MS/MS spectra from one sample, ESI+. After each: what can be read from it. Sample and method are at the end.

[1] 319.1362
261.1307 = 146 (C10H22NaO6+ loss of C2H2O2)
273.1226 = 7
287.1262 = 31
301.1168 = 9
301.1483 = 7
319.1359 = 1000 (C12H24NaO8+ precursor)
-> Tentative composition C12H24NaO8+. (p = 0.89). Retention 51 s.

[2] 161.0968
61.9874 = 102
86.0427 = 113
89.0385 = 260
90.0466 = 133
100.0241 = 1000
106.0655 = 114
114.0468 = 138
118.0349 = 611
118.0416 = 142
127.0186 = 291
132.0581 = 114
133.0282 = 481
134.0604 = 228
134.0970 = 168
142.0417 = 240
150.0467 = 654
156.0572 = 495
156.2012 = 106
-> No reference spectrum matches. Formula: undetermined. Fragments with one fitting formula: 106.0655 C7H8N+, 89.0385 C7H5+. Retention 62 s.

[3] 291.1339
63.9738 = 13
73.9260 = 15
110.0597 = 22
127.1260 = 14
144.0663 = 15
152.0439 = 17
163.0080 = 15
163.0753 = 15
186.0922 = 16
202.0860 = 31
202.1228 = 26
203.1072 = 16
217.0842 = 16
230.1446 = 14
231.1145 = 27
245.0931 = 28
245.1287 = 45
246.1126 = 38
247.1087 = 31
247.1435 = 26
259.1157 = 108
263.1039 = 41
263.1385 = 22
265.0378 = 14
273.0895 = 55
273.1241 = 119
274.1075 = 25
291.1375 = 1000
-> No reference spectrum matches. Formula: undetermined. Neutral losses: H2O to 273.1241, CH3NO to 246.1126, CH2O2 to 245.1287, C2H6O to 245.0931. Fragments with one fitting formula: 110.0597 C6H8NO+. Retention 91 s.

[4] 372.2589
89.0595 = 1000 (C4H9O2+)
90.0626 = 113
125.8790 = 74
132.9862 = 59
133.0857 = 792 (C6H13O3+)
142.0883 = 64
162.0893 = 74
177.1115 = 140 (C8H17O4+)
191.8538 = 72
247.0957 = 97
263.0139 = 56
291.1216 = 97
294.7572 = 60
327.1332 = 59
336.1081 = 60
349.8333 = 68
354.1168 = 72
354.1526 = 67
355.2711 = 58
-> Ion C16H38NO8+, likely [M+NH4]+ of C16H34O8; structure open. This scan alone may not settle the call. (p = 0.86). Retention 107 s.
Ranked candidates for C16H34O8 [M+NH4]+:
- CCOCCOCCOCCOCCOCCOCCOCCO (0.10)
- other (0.90)

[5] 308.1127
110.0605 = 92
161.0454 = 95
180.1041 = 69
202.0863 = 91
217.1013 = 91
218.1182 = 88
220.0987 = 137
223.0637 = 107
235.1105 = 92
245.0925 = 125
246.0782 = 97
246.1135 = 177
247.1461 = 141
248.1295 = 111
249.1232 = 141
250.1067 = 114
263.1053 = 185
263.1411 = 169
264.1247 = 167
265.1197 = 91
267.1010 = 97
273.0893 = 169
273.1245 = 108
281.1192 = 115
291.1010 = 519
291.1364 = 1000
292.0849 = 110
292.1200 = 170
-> Tentative composition C15H18NO6+. This ion alone may not settle the call. Much of the strong signal is not assigned to this ion. Retention 112 s.

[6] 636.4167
52.0488 = 38
67.0627 = 38
72.9784 = 41
87.0444 = 147 (C4H7O2+)
89.0596 = 1000 (C4H9O2+)
100.0391 = 44
102.8601 = 45
103.0391 = 256 (C4H7O3+)
106.0595 = 37
107.0707 = 132 (C4H11O3+)
124.0135 = 40
133.0860 = 601 (C6H13O3+)
133.9843 = 39
134.9308 = 44
177.1125 = 47 (C8H17O4+)
197.2191 = 44
211.1522 = 42
213.1585 = 41
306.1974 = 40
381.7675 = 67
396.9617 = 38
512.8620 = 41
594.2144 = 41
-> Ion C28H62NO14+, likely [M+NH4]+ of C28H58O14; structure open. Likely class: Organooxygen compounds. (p = 0.88). Retention 399 s.
Ranked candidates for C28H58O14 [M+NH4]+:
- CCOCCOCCOCCOCCOCCOCCOCCOCCOCCOCCOCCOCCOCCO (0.19)
- OCCOCCOCCOCCOCCOCCOCCCCOCCOCCOCCOCCOCCOCCO (in silico) (0.13)
- other (0.68)

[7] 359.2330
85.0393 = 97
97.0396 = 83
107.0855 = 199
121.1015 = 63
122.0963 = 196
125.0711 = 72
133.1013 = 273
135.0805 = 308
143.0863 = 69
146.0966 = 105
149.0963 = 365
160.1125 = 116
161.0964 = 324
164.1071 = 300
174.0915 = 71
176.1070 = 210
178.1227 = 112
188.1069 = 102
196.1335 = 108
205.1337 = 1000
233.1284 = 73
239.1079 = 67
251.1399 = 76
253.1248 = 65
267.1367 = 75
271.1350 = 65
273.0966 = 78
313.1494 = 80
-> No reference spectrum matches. Candidate ion formulas, none certain: C21H31N2O3+, score 0.72. The first would be C21H30N2O3 as [M+H]+. Assuming C21H31N2O3+: peaks explained: 251.1399 C13H19N2O3+, 233.1284 C13H17N2O2+, 205.1337 C12H17N2O+, 196.1335 C11H18NO2+, 188.1069 C12H14NO+, 178.1227 C11H16NO+, 176.1070 C11H14NO+, 174.0915 C11H12NO+, 164.1071 C10H14NO+, 161.0964 C11H13O+, 160.1125 C11H14N+, 149.0963 C10H13O+, 146.0966 C10H12N+, 143.0863 C11H11+, 135.0805 C9H11O+, 133.1013 C10H13+, 125.0711 C6H9N2O+, 122.0963 C8H12N+, 121.1015 C9H13+, 107.0855 C8H11+, 97.0396 C4H5N2O+, 85.0393 C3H5N2O+. Retention 438 s.

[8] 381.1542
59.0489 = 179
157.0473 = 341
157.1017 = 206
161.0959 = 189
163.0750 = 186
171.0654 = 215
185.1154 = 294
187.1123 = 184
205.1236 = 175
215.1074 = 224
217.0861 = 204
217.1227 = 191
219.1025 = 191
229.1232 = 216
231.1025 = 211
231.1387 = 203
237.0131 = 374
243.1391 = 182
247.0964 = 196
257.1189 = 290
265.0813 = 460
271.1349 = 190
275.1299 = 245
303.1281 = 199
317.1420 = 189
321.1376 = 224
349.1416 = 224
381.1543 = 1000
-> Tentative composition C19H25O8+. This spectrum alone may not be enough to confirm it. Retention 518 s.

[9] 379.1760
107.0865 = 31
149.0235 = 409 (C8H5O3+)
157.1019 = 31
161.0969 = 33
175.0394 = 35
193.0498 = 1000 (C10H9O4+)
213.1285 = 38
227.1081 = 32
231.1029 = 37
237.0755 = 85 (C12H13O5+)
245.1188 = 36
255.1399 = 42
259.1352 = 35
263.0932 = 37
269.1189 = 34
269.1536 = 33
273.1136 = 31
273.1507 = 39
281.1027 = 61 (C14H17O6+ loss of C6H10O)
287.1296 = 31
297.1512 = 33
301.1464 = 42
315.1644 = 30
335.0766 = 98
343.1586 = 33
347.1601 = 89
361.1315 = 31
379.1730 = 230 (C20H27O7+ precursor)
-> Tentative composition C20H27O7+. This scan alone may not settle the call. (p = 0.89). Retention 597 s.

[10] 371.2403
329.1943 = 101 (C15H30NaO6+ loss of C3H6)
330.1979 = 14
371.2411 = 1000 (C18H36NaO6+ precursor)
-> Ion C18H36NaO6+, likely [M+Na]+ of C18H36O6; structure open. (p = 0.96). Retention 818 s.

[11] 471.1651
69.0698 = 46 (C5H9+)
149.0235 = 1000 (C8H5O3+)
189.0553 = 48 (C11H9O3+)
193.0497 = 264 (C10H9O4+)
199.0754 = 39
207.0652 = 25
217.0862 = 234 (C13H13O3+)
261.1124 = 71 (C15H17O4+)
341.0660 = 288 (C18H13O7+)
359.0769 = 75 (C18H15O8+)
385.0923 = 64 (C20H17O8+ loss of C5H10O)
-> Tentative composition C25H27O9+. This ion alone may not settle the call. (p = 0.57). Retention 902 s.

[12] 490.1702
60.0804 = 25
86.0964 = 36
104.1068 = 1000
132.1019 = 290
178.1072 = 73 (C7H16NO4+)
-> Tentative composition C24H28NO10+. This ion alone may not settle the call. (p = 0.69). Retention 1040 s.

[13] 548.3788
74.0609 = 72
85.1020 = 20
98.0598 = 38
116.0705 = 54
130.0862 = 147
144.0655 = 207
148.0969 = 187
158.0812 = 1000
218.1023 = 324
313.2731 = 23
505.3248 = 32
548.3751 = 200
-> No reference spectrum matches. Candidate ion formulas, none certain: C28H54NO9+, score 0.70. Assuming C28H54NO9+: fragment formulas: 218.1023 C9H16NO5+, 158.0812 C7H12NO3+, 148.0969 C6H14NO3+, 144.0655 C6H10NO3+, 130.0862 C6H12NO2+, 116.0705 C5H10NO2+, 74.0609 C3H8NO+. Retention 1067 s.

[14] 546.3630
56.0492 = 28
74.0598 = 200 (C3H8NO+)
83.0853 = 25
97.1008 = 29
98.0598 = 54 (C5H8NO+)
102.0548 = 49 (C4H8NO2+)
103.0387 = 20
116.0705 = 201 (C5H10NO2+)
130.0498 = 619 (C5H8NO3+)
131.0532 = 23
134.0811 = 621 (C5H12NO3+)
135.0850 = 25
144.0655 = 1000 (C6H10NO3+)
145.0691 = 52
162.0761 = 64 (C6H12NO4+)
172.0603 = 21
190.0709 = 622 (C7H12NO5+)
191.0746 = 32
282.1177 = 48 (C10H20NO8+)
339.2886 = 28
-> Tentative composition C28H52NO9+. (p = 0.51). Retention 1127 s.

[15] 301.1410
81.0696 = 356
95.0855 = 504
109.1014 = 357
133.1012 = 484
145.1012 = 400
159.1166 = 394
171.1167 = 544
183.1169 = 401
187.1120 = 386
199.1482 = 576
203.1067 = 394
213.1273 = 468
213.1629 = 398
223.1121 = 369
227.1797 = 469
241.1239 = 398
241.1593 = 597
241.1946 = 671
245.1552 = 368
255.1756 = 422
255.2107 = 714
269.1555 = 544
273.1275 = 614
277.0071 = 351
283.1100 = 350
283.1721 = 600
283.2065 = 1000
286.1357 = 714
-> Ion formula C16H22NaO4+; adduct and structure open. This ion alone may not settle the call. Retention 1158 s.

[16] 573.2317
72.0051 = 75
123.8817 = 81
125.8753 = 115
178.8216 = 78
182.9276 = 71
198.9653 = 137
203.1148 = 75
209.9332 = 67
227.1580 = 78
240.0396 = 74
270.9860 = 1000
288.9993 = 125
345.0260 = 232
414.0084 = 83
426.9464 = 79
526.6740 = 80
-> Tentative composition C28H38NaO11+. This scan alone may not settle the call. Retention 1396 s.

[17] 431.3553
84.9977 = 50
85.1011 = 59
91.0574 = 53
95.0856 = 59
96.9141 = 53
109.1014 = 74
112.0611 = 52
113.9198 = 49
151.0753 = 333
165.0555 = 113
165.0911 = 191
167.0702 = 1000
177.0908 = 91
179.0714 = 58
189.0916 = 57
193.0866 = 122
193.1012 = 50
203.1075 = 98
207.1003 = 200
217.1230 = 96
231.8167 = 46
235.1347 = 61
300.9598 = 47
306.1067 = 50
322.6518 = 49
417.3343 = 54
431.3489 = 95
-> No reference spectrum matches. Candidate ion formulas, none certain: C25H51O3S+, score 0.16. Fragments with one fitting formula: 167.0702 C9H11O3+, 165.0911 C10H13O2+, 151.0753 C9H11O2+, 109.1014 C8H13+, 95.0856 C7H11+, 85.1011 C6H13+. Retention 1405 s.

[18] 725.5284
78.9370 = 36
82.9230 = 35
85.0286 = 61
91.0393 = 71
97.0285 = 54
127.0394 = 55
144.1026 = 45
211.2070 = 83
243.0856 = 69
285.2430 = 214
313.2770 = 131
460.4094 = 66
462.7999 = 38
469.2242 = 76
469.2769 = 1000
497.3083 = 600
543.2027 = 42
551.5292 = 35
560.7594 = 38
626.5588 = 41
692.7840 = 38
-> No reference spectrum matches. Formula: undetermined. Fragments with one fitting formula: 127.0394 C6H7O3+, 97.0285 C5H5O2+, 91.0393 C3H7O3+, 85.0286 C4H5O2+. Retention 1435 s.

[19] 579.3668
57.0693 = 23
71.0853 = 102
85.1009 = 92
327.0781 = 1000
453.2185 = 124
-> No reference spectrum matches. Formula: undetermined. Fragments with one fitting formula: 85.1009 C6H13+, 71.0853 C5H11+. Retention 1440 s.

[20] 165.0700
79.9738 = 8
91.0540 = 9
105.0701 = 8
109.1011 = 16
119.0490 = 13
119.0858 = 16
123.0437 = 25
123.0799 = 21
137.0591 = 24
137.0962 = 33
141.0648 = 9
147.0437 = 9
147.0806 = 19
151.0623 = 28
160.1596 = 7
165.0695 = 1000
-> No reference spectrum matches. Formula: undetermined. Retention 1511 s.

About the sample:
Source given for the study: environmental samples
Mass spectrometer: Q Exactive
Study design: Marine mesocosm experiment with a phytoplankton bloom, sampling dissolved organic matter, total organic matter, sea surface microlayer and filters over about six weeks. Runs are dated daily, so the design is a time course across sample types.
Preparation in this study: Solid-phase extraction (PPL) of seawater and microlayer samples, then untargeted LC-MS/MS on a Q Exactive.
Setting: seaspray mesocosm
Extract: solid-phase extraction (PPL)
Material: total organic matter
Project: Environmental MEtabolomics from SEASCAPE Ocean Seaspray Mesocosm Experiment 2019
